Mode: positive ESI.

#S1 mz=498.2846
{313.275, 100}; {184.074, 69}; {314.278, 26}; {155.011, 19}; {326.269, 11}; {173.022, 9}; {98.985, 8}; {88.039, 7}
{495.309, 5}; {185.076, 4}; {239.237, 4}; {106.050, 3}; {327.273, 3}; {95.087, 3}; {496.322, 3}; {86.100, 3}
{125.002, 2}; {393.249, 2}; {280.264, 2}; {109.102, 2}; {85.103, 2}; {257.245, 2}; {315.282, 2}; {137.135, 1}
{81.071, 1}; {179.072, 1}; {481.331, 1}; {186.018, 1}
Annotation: A weak lead: LPS 16:0, C22H44NO9P, [M+H]+. (p = 0.69). RT 6.4 min.
Peak assignments: 88.039 C3H6NO2+ | 98.985 H4O4P+ | 155.011 C3H8O5P+ | 173.022 C3H10O6P+ | 184.074 C5H15NO4P+ | 313.275 C19H37O3+ | 326.269 C19H36NO3+

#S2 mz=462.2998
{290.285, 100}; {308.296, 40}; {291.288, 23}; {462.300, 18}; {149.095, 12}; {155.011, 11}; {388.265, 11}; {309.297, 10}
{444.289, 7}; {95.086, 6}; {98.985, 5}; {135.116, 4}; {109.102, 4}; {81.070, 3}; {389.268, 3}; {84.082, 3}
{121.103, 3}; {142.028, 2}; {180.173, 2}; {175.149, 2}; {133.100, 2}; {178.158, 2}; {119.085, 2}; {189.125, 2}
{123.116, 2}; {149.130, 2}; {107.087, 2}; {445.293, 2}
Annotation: Likely the lipid LPE O-18:3 (C23H44NO6P, [M+H]+). (p = 0.87). RT 6.4 min.
Peak assignments: 95.086 C7H11+ | 98.985 H4O4P+ | 109.102 C8H13+ | 135.116 C10H15+ | 149.095 C10H13O+ | 155.011 C3H8O5P+ | 290.285 C20H36N+ | 308.296 C20H38NO+ | 444.289 C23H43NO5P+ (loss of H2O) | 462.300 precursor

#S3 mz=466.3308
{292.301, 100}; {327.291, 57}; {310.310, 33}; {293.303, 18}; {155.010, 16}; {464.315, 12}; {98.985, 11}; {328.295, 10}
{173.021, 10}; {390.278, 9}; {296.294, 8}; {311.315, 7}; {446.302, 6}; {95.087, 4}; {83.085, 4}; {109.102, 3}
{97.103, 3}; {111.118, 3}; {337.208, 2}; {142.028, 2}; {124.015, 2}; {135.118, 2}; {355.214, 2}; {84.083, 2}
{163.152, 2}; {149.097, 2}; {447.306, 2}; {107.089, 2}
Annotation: Likely the lipid LPE O-18:1 (C23H48NO6P, [M+H]+). (p = 0.86). RT 6.8 min.
Peak assignments: 98.985 H4O4P+ | 155.010 C3H8O5P+ | 173.021 C3H10O6P+ | 292.301 C20H38N+ | 296.294 C19H38NO+ | 310.310 C20H40NO+ | 327.291 C20H39O3+ | 390.278 C20H41NO4P+ (loss of C3H8O2)

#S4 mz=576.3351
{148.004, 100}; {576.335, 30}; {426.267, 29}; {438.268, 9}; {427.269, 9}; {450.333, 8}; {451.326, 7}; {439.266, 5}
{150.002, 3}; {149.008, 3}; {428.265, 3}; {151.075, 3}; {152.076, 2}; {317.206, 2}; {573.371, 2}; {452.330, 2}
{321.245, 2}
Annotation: Likely formula C30H51NO6S ([M+Na]+, ion C30H51NNaO6S+). Likely class: Prenol lipids. (p = 0.75). RT 6.9 min.
Chance of each structure for C30H51NO6S [M+Na]+: Cc1c(O)cc2c(c1C)OC(C)(CCCC(C)CCCC(C)CCCC(C)C(=O)NCCS(=O)(=O)O)CC2 (in silico) 20% | none of these 80%
Peak assignments: 450.333 C28H45NNaO2+ | 576.335 precursor

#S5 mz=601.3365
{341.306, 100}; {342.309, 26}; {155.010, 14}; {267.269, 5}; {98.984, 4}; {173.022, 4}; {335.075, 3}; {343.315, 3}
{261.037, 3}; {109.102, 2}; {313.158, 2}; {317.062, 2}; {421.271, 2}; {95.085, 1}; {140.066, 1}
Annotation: Likely the lipid LPI 18:0 (C27H53O12P, [M+H]+). (p = 0.78). RT 7.0 min.
Peak assignments: 98.984 H4O4P+ | 155.010 C3H8O5P+ | 267.269 C18H35O+ | 341.306 C21H41O3+

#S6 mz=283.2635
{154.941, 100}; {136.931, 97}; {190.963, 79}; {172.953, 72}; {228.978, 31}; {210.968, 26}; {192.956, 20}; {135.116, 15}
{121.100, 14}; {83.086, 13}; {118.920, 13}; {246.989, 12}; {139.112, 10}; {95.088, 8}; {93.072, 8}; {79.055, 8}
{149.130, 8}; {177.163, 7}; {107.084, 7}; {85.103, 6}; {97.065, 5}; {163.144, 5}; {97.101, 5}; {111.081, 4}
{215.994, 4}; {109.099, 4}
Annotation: Best ion formula, uncertain: C18H35O2+. A better scan would help confirm this. Much of the strong signal is not assigned to this ion. RT 7.1 min.

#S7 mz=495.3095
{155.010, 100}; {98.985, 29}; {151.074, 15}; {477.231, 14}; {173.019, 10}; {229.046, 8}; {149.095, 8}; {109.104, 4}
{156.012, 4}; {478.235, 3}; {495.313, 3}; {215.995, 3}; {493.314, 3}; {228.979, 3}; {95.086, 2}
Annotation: A weak lead: LPG O-18:2, C24H47O8P, [M+H]+. Another ion of the same compound would help confirm this. (p = 0.56). RT 7.1 min.
Peak assignments: 98.985 H4O4P+ | 149.095 C10H13O+ | 155.010 C3H8O5P+ | 495.313 precursor

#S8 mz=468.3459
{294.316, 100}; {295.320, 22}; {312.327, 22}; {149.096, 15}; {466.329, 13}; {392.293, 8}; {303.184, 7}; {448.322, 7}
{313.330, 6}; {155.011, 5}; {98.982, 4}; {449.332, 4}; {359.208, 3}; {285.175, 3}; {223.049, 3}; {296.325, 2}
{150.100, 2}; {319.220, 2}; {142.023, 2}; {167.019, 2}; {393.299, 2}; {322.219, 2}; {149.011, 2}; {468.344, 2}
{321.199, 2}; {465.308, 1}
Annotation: Likely the lipid LPE O-18:0 (C23H50NO6P, [M+H]+). (p = 0.87). RT 7.2 min.
Peak assignments: 149.096 C10H13O+ | 155.011 C3H8O5P+ | 294.316 C20H40N+ | 312.327 C20H42NO+ | 392.293 C20H43NO4P+ (loss of C3H8O2) | 468.344 precursor

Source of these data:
Sample origin: Mus musculus
Mass spectrometer: impact
Study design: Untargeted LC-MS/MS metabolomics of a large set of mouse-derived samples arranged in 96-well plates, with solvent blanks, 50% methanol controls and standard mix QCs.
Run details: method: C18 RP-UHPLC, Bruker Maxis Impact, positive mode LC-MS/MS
